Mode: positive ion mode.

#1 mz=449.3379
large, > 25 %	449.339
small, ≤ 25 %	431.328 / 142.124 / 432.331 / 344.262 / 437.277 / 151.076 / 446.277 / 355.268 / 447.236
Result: Ion formula probably C26H45N2O4+. It comes off at 5.4 min.

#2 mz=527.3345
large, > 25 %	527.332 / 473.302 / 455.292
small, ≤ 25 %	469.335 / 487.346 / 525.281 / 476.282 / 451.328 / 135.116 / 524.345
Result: Ion formula probably C30H48NaO6+. This ion alone may not settle the call. It comes off at 5.0 min.

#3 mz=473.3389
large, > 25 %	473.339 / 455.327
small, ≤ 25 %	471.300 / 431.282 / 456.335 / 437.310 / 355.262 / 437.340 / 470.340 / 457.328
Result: Ion formula probably C28H45N2O4+. It comes off at 5.4 min.

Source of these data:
Source: Mus musculus
Acquired on: maXis
Study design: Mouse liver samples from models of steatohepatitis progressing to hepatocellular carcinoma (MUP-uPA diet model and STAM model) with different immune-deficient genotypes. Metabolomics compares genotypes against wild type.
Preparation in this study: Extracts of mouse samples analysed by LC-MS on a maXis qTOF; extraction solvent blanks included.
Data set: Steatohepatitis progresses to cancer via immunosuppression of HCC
Tags: HCC, NAFLD, NASH
Repository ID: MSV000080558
